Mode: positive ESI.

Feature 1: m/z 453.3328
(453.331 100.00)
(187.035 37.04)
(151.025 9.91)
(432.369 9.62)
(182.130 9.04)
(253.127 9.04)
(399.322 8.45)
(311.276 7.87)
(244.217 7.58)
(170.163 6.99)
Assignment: Ion formula probably C23H50O6P+. A better scan would help confirm this. Observed at 549 s.

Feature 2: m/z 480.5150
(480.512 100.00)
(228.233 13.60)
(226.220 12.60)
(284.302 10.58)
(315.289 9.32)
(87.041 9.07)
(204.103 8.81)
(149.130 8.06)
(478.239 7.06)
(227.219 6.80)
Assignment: Ion formula probably C32H66NO+. A better scan would help confirm this. Observed at 558 s.

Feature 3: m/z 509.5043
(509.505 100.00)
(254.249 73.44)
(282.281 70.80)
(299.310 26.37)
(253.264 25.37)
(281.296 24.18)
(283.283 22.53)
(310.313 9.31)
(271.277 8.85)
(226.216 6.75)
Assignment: Ion formula probably C32H65N2O2+. A better scan would help confirm this. Observed at 579 s.

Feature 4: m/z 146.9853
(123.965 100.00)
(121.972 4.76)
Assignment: Reads as inorganic or metal-containing ion. Observed at 619 s.

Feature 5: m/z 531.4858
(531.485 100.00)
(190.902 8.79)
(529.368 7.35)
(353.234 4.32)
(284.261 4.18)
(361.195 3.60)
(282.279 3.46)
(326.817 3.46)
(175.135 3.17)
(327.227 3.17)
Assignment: Ion formula probably C32H64N2NaO2+. This ion alone may not settle the call. Observed at 580 s.

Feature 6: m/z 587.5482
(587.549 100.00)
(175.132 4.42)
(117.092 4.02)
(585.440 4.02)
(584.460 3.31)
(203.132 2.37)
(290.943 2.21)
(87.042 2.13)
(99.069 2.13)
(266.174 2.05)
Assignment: Ion formula probably C36H72N2NaO2+. This ion alone may not settle the call. Observed at 534 s.

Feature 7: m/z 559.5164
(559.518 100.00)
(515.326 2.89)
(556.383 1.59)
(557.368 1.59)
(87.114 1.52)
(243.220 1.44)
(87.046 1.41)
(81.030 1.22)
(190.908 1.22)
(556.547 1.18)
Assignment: Ion formula probably C34H68N2NaO2+. This ion alone may not settle the call. Observed at 622 s.

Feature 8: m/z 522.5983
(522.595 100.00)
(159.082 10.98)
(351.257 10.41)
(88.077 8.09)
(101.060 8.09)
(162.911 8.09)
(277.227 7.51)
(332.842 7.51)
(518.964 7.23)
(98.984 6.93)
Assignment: Ion formula probably C36H76N+. A better scan would help confirm this. Observed at 537 s.

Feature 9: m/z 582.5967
(282.278 100.00) = C18H36NO+
(537.540 58.69)
(538.535 27.12)
(299.306 25.76) = C18H39N2O+
(283.287 21.33)
(281.303 10.75)
(580.358 7.68)
(310.300 7.34)
(140.070 6.82) = C7H10NO2+
(521.286 5.80)
Assignment: [M+NH4]+ of C36H72N2O2; a weak lead is N-[2-(hexadecanoylamino)ethyl]octadecanamide, CCCCCCCCCCCCCCCCCC(=O)NCCNC(=O)CCCCCCCCCCCCCCC or something close to it. A better scan would help confirm this. Observed at 625 s.
Structure candidates for C36H72N2O2 [M+NH4]+, most likely first: N-[2-(hexadecanoylamino)ethyl]octadecanamide, CCCCCCCCCCCCCCCCCC(=O)NCCNC(=O)CCCCCCCCCCCCCCC: 0.62 | other: 0.38

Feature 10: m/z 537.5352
(282.280 100.00) = C18H36NO+
(537.537 48.49) = C34H69N2O2+ precursor
(283.283 21.97)
(281.295 19.74) = C18H37N2+
(299.306 13.46) = C18H39N2O+
Assignment: [M+H]+ of C34H68N2O2; a weak lead is N-[2-(hexadecanoylamino)ethyl]hexadecanamide, CCCCCCCCCCCCCCCC(=O)NCCNC(=O)CCCCCCCCCCCCCCC or something close to it. Observed at 623 s.
Structure candidates for C34H68N2O2 [M+H]+, most likely first: N-[2-(hexadecanoylamino)ethyl]hexadecanamide, CCCCCCCCCCCCCCCC(=O)NCCNC(=O)CCCCCCCCCCCCCCC: 0.68 | other: 0.32

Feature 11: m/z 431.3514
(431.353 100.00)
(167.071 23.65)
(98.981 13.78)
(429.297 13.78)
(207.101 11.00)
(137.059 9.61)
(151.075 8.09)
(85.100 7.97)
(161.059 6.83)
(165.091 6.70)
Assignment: Ion formula probably C28H47O3+. Observed at 548 s.

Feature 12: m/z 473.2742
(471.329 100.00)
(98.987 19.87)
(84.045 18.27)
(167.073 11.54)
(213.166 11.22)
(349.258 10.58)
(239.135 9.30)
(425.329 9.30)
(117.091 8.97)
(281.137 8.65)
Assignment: By mass alone: 117.091 C6H13O2+, 84.045 C4H6NO+. Observed at 575 s.

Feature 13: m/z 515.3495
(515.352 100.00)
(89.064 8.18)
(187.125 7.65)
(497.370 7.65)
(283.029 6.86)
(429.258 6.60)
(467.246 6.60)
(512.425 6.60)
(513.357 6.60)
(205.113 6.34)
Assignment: Ion formula probably C28H52O6P+. A better scan would help confirm this. Observed at 558 s.

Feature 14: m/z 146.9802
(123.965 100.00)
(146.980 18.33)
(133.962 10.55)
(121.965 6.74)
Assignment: Reads as inorganic or metal-containing ion. Observed at 623 s.

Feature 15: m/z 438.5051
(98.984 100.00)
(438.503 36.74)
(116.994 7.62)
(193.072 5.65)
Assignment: Reads as inorganic or metal-containing ion. Observed at 547 s.

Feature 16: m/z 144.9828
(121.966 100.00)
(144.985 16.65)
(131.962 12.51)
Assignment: Reads as inorganic or metal-containing ion. Observed at 630 s.

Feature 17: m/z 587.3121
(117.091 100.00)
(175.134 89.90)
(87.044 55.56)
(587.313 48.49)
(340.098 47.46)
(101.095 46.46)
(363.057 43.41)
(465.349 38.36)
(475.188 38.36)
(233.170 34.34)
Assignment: By mass alone: 117.091 C6H13O2+, 87.044 C4H7O2+. Observed at 541 s.

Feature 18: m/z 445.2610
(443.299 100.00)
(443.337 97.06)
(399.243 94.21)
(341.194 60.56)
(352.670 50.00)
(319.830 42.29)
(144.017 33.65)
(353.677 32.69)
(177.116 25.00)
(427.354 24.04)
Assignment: Ion formula probably C27H33N4O2+. A better scan would help confirm this. Observed at 617 s.

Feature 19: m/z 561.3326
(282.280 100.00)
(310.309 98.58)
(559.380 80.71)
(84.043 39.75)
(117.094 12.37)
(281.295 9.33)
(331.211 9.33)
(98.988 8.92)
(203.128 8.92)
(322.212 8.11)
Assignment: By mass alone: 84.043 C4H6NO+. Observed at 529 s.

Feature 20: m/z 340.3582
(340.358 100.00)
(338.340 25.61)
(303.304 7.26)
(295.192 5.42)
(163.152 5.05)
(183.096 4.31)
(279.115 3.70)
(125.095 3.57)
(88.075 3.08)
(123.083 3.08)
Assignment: Ion formula C22H46NO+; adduct and structure open. A better scan would help confirm this. Observed at 532 s.

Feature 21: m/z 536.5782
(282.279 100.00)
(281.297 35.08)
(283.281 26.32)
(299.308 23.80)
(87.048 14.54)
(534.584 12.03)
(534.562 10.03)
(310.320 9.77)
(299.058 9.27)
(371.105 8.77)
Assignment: Ion formula probably C36H74NO+. A better scan would help confirm this. Observed at 556 s.

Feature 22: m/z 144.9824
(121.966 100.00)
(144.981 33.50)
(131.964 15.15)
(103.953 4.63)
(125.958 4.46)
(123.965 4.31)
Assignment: Reads as inorganic or metal-containing ion. Observed at 605 s.

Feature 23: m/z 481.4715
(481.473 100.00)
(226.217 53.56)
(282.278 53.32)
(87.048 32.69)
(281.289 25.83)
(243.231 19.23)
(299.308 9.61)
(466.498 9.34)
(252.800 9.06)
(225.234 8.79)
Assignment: Ion formula C30H61N2O2+; adduct and structure open. A better scan would help confirm this. Observed at 542 s.

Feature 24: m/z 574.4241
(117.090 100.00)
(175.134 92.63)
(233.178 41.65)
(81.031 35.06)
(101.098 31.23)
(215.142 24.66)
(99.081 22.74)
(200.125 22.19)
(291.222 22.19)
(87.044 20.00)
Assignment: By mass alone: 99.081 C6H11O+, 87.044 C4H7O2+. Observed at 535 s.

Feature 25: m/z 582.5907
(537.533 100.00) = C34H69N2O2+ (C2H7N lost)
(282.278 73.83) = C18H36NO+
(283.284 28.15)
(538.546 18.41)
(281.298 16.63)
(299.300 14.20)
(537.592 10.86)
(581.008 9.75)
(242.823 9.31)
(89.059 7.54)
Assignment: [M+NH4]+ of C36H72N2O2; a weak lead is N-[2-(hexadecanoylamino)ethyl]octadecanamide, CCCCCCCCCCCCCCCCCC(=O)NCCNC(=O)CCCCCCCCCCCCCCC or something close to it. A better scan would help confirm this. Observed at 626 s.
Structure candidates for C36H72N2O2 [M+NH4]+, most likely first: N-[2-(hexadecanoylamino)ethyl]octadecanamide, CCCCCCCCCCCCCCCCCC(=O)NCCNC(=O)CCCCCCCCCCCCCCC: 0.61 | other: 0.39

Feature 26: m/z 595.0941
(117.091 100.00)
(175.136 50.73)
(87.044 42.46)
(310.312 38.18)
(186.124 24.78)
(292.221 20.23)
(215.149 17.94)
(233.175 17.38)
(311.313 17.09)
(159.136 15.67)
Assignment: By mass alone: 117.091 C6H13O2+, 87.044 C4H7O2+. Observed at 544 s.

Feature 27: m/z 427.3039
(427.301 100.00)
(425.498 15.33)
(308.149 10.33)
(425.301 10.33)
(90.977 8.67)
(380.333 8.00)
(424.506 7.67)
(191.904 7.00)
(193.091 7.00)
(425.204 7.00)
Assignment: Ion formula probably C22H44NaO6+. A better scan would help confirm this. Observed at 577 s.

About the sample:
Acquired on: maXis
Study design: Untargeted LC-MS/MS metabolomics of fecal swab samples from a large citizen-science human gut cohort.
Run type: blank
Data set: AmericanGut3K dataset
MassIVE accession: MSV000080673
